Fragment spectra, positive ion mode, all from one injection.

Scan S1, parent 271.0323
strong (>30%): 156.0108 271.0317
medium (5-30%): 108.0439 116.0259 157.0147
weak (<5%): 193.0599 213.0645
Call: Tentatively sulfamethizole, Cc1nnc(NS(=O)(=O)c2ccc(N)cc2)s1 (C9H10N4O2S2, [M+H]+). This scan alone may not settle the call. Confidence 0.54. Eluted at 124 s.
Fragment ions: 271.0317 = precursor | 156.0108 = C6H6NO2S+ | 108.0439 = C6H6NO+
Possible structures for C9H10N4O2S2 [M+H]+ (probability): sulfamethizole, Cc1nnc(NS(=O)(=O)c2ccc(N)cc2)s1 (0.54) | other (0.46)

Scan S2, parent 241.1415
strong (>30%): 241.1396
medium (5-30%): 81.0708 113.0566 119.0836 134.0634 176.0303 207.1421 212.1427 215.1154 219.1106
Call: Ion formula probably C11H22NaO4+. This scan alone may not settle the call. Eluted at 126 s.

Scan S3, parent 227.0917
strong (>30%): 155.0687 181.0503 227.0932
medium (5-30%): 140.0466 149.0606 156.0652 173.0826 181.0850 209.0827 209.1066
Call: Losses from the precursor: CH2O2 to 181.0850, C2H6O to 181.0503. Fragments with one fitting formula: 156.0652 C7H10NO3+. No formula scored well. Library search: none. Eluted at 126 s.

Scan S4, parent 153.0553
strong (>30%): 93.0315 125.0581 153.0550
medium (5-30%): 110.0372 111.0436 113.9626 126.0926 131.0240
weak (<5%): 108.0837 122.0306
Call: Composition C8H9O3+; not identified further. This scan alone may not settle the call. Eluted at 127 s.

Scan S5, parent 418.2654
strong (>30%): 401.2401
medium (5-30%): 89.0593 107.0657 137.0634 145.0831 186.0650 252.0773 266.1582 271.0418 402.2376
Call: Ion formula probably C17H40NO10+. This scan alone may not settle the call. Eluted at 129 s.

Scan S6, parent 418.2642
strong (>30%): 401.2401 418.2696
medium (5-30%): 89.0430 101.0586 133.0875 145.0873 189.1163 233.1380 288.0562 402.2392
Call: Ion formula probably C17H40NO10+. This scan alone may not settle the call. Eluted at 130 s.

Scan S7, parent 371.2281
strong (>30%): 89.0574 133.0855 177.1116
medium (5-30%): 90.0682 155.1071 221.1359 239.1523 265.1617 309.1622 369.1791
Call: Fragments with one fitting formula: 155.1071 C9H15O2+, 133.0855 C6H13O3+. Commonly read as 133.0855 (polyethylene glycol unit), though other structures fit. No formula scored well. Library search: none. Eluted at 132 s.

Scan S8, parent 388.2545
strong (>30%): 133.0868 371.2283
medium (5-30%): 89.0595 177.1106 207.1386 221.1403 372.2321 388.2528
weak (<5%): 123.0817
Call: Tentatively Octaethylene glycol, OCCOCCOCCOCCOCCOCCOCCOCCO (C16H34O9, [M+NH4]+). This scan alone may not settle the call. Confidence 0.56. Eluted at 133 s.
Fragment ions: 388.2528 = precursor | 371.2283 = C16H35O9+ loss of NH3 | 207.1386 = C13H19O2+ | 89.0595 = C4H9O2+
Possible structures for C16H34O9 [M+NH4]+ (probability): Octaethylene glycol, OCCOCCOCCOCCOCCOCCOCCOCCO (0.56) | other (0.44)

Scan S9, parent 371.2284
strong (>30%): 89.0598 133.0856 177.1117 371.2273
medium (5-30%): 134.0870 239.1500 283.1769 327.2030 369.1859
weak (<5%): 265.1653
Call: Likely Octaethylene glycol, OCCOCCOCCOCCOCCOCCOCCOCCO (C16H34O9, [M+H]+). Likely class: Organooxygen compounds. Confidence 0.88. Eluted at 133 s.
Fragment ions: 371.2273 = precursor | 265.1653 = C12H25O6+ from *CCOCCOCCOCCOCCOCCO | 177.1117 = C8H17O4+ from *CCOCCOCCOCCO | 133.0856 = C6H13O3+ from *CCOCCOCCO | 89.0598 = C4H9O2+ from *CCOCCO
Possible structures for C16H34O9 [M+H]+ (probability): Octaethylene glycol, OCCOCCOCCOCCOCCOCCOCCOCCO (0.88) | other (0.12)

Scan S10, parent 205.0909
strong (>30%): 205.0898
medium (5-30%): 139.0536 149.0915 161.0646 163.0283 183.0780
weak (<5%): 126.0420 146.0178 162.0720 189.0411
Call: Losses from the precursor: C3H9N to 146.0178. Fragments with one fitting formula: 149.0915 C5H13N2O3+. No formula scored well. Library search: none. Eluted at 133 s.

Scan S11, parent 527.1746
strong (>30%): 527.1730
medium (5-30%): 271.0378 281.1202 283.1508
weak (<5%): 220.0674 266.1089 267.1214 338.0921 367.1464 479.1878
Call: Ion formula probably C22H32NaO13+. This scan alone may not settle the call. Eluted at 133 s.

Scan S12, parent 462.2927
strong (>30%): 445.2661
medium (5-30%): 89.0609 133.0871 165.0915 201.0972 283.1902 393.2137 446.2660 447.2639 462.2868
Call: Ion formula probably C19H44NO11+. This scan alone may not settle the call. Eluted at 137 s.

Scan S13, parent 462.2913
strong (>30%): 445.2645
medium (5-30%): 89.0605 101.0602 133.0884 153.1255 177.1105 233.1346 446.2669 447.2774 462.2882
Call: Ion formula probably C19H44NO11+. Another ion of the same compound would help confirm this. Confidence 0.69. Eluted at 137 s.
Fragment ions: 462.2882 = precursor | 445.2645 = C19H41O11+ loss of NH3 | 101.0602 = C5H9O2+ | 89.0605 = C4H9O2+

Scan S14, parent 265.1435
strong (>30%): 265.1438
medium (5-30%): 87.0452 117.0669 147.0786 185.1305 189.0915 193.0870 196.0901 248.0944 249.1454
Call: Ion formula probably C15H21O4+. Eluted at 138 s.

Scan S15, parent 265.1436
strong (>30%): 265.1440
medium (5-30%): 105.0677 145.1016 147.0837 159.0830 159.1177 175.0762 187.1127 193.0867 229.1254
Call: C15H21O4+; most likely C15H20O4 as [M+H]+. No structure assigned. Eluted at 139 s.

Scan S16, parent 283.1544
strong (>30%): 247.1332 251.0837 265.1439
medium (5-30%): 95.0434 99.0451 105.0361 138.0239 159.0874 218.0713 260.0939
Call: Losses from the precursor: H2O to 265.1439, 2 H2O to 247.1332. No formula scored well. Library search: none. Eluted at 139 s.

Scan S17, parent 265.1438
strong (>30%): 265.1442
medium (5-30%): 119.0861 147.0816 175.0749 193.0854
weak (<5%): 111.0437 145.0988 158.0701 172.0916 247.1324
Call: Composition C15H21O4+; not identified further. This scan alone may not settle the call. Confidence 0.97. Eluted at 140 s.
Fragment ions: 265.1442 = precursor | 247.1324 = C15H19O3+ loss of H2O | 193.0854 = C11H13O3+ loss of C4H8O | 175.0749 = C11H11O2+ loss of C4H10O2 | 119.0861 = C9H11+ | 111.0437 = C6H7O2+
Possible structures for C15H20O4 [M+H]+ (probability): Michelenolide, C=C1C(=O)OC2C1CCC1(C)OC1CCC1(C)OC21 (0.13) | other (0.87)

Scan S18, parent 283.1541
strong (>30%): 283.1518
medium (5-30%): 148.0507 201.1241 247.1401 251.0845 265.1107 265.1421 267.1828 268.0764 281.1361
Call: Ion formula probably C15H23O5+. Eluted at 140 s.

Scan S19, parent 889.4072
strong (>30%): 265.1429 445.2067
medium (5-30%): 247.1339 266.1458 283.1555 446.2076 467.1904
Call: Ion formula probably C42H65O20+. Confidence 0.68. Eluted at 141 s.
Fragment ions: 467.1904 = C23H31O10+ | 445.2067 = C21H33O10+ | 265.1429 = C15H21O4+

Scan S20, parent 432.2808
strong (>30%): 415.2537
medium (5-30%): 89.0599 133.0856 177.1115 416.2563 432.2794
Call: Likely Nonaethylene glycol, OCCOCCOCCOCCOCCOCCOCCOCCOCCO (C18H38O10, [M+NH4]+). Confidence 0.86. Eluted at 142 s.
Fragment ions: 432.2794 = precursor | 415.2537 = C18H39O10+ loss of NH3 | 177.1115 = C8H17O4+ from *CCOCCOCCOCCO | 133.0856 = C6H13O3+ from *CCOCCOCCO | 89.0599 = C4H9O2+ from *CCOCCO
Possible structures for C18H38O10 [M+NH4]+ (probability): Nonaethylene glycol, OCCOCCOCCOCCOCCOCCOCCOCCOCCO (0.86) | other (0.14)

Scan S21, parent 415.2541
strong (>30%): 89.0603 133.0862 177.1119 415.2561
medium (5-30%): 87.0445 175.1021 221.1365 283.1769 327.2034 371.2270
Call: Fragments with one fitting formula: 133.0862 C6H13O3+, 89.0603 C4H9O2+, 87.0445 C4H7O2+. Commonly read as 133.0862 (polyethylene glycol unit), 89.0603 (polyethylene glycol unit), though other structures fit. No formula scored well. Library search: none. Eluted at 142 s.

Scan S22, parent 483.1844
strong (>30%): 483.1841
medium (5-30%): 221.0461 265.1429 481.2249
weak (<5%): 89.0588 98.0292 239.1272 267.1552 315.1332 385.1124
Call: Ion formula probably C21H32NaO11+. Another ion of the same compound would help confirm this. Eluted at 142 s.

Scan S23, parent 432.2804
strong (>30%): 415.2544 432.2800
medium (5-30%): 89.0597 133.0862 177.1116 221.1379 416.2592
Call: Likely Nonaethylene glycol, OCCOCCOCCOCCOCCOCCOCCOCCOCCO (C18H38O10, [M+NH4]+). Likely class: Organooxygen compounds. Confidence 0.87. Eluted at 144 s.
Fragment ions: 432.2800 = precursor | 415.2544 = C18H39O10+ loss of NH3 | 221.1379 = C10H21O5+ from *CCOCCOCCOCCOCCO | 177.1116 = C8H17O4+ from *CCOCCOCCOCCO | 133.0862 = C6H13O3+ from *CCOCCOCCO | 89.0597 = C4H9O2+ from *CCOCCO
Possible structures for C18H38O10 [M+NH4]+ (probability): Nonaethylene glycol, OCCOCCOCCOCCOCCOCCOCCOCCOCCO (0.87) | other (0.13)

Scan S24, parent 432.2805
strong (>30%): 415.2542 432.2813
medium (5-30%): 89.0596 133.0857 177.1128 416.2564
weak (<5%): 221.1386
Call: Likely Nonaethylene glycol, OCCOCCOCCOCCOCCOCCOCCOCCOCCO (C18H38O10, [M+NH4]+). Likely class: Organooxygen compounds. Confidence 0.87. Eluted at 144 s.
Fragment ions: 432.2813 = precursor | 415.2542 = C18H39O10+ loss of NH3 | 221.1386 = C10H21O5+ from *CCOCCOCCOCCOCCO | 177.1128 = C8H17O4+ from *CCOCCOCCOCCO | 133.0857 = C6H13O3+ from *CCOCCOCCO | 89.0596 = C4H9O2+ from *CCOCCO
Possible structures for C18H38O10 [M+NH4]+ (probability): Nonaethylene glycol, OCCOCCOCCOCCOCCOCCOCCOCCOCCO (0.87) | other (0.13)

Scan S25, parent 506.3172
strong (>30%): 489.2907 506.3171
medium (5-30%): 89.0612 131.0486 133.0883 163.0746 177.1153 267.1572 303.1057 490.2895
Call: Ion formula probably C21H48NO12+. Another ion of the same compound would help confirm this. Confidence 0.53. Eluted at 145 s.
Fragment ions: 506.3171 = precursor | 489.2907 = C21H45O12+ loss of NH3 | 163.0746 = C10H11O2+ | 131.0486 = C9H7O+

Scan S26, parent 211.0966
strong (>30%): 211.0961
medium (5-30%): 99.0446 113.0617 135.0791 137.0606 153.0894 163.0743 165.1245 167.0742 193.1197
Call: Ion formula probably C11H15O4+. Eluted at 146 s.

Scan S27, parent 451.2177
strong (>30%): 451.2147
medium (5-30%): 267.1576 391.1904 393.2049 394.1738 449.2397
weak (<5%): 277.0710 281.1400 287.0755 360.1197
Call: No formula scored well. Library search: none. Eluted at 147 s.

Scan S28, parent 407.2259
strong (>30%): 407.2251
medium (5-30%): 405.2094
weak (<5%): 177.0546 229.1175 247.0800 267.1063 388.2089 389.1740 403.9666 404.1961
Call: Composition C17H36NaO9+; not identified further. Another ion of the same compound would help confirm this. Eluted at 149 s.

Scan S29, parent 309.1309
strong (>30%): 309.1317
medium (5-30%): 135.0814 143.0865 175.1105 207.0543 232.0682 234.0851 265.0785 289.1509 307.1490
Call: Ion formula probably C14H22NaO6+. This scan alone may not settle the call. Eluted at 149 s.

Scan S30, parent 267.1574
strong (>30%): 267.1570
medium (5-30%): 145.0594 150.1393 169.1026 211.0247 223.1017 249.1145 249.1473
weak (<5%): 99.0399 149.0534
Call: Ion formula probably C13H24NaO4+. This scan alone may not settle the call. Eluted at 150 s.

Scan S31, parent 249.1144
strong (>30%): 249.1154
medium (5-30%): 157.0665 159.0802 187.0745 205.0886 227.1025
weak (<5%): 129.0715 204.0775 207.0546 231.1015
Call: No formula scored well. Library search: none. Eluted at 152 s.

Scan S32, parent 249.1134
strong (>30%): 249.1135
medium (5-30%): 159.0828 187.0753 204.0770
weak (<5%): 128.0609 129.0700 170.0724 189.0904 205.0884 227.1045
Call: Fragments with one fitting formula: 129.0700 C10H9+. No formula scored well. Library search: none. Eluted at 152 s.

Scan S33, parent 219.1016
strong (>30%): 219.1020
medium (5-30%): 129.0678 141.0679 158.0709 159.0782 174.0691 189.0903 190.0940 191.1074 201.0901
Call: Composition C13H15O3+; not identified further. This scan alone may not settle the call. Eluted at 153 s.

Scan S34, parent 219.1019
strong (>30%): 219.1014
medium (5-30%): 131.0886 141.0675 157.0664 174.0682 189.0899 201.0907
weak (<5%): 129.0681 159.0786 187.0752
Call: C13H15O3+; most likely C13H16O4 as [M+H-H2O]+. No structure assigned. This scan alone may not settle the call. Confidence 0.82. Eluted at 154 s.
Fragment ions: 219.1014 = precursor | 201.0907 = C13H13O2+ loss of H2O | 189.0899 = C12H13O2+ loss of CH2O | 187.0752 = C12H11O2+ loss of CH4O | 174.0682 = C11H10O2+•
Possible structures for C13H16O4 [M+H-H2O]+ (probability): COc1cc(C2OCC3COCC32)ccc1O (0.36) | COc1cc(C23COCC2COC3)ccc1O (0.13) | other (0.51)
